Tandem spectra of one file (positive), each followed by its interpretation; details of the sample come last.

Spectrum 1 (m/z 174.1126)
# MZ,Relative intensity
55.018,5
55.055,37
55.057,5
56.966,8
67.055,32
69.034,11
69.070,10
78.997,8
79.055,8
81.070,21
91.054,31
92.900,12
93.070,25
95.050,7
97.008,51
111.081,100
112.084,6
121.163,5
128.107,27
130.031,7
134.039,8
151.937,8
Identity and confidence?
Likely formula C8H15NO3 ([M+H]+, ion C8H16NO3+). (p = 0.71). Retention time: 2.3 min.
Peak assignments: 55.018 C3H3O+ | 55.055 C4H7+ | 67.055 C5H7+ | 69.034 C4H5O+ | 69.070 C5H9+ | 79.055 C6H7+ (C2H9NO3 lost) | 81.070 C6H9+ (C2H7NO3 lost) | 91.054 C7H7+ (CH9NO3 lost) | 93.070 C7H9+ (CH7NO3 lost) | 95.050 C6H7O+ (C2H9NO2 lost) | 111.081 C7H11O+ (CH5NO2 lost) | 128.107 C7H14NO+ (CH2O2 lost)

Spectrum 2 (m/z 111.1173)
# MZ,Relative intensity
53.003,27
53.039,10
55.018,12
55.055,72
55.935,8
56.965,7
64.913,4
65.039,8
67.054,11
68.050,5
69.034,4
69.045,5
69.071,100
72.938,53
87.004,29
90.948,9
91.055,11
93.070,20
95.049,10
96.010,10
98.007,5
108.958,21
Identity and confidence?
Ion formula C8H15+; adduct and structure open. Retention time: 2.3 min.

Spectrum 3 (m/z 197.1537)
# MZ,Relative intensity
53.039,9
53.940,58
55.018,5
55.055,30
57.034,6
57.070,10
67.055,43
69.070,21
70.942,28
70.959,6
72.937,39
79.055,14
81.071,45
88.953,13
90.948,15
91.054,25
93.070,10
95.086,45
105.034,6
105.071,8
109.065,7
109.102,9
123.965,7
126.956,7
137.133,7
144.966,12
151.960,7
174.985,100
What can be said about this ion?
Ion formula C12H21O2+; adduct and structure open. Some main peaks are unassigned, so the spectrum may be mixed. Retention time: 2.4 min.

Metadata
MS platform: Thermo-Fisher Q-Orbitrap MS/MS
Preparation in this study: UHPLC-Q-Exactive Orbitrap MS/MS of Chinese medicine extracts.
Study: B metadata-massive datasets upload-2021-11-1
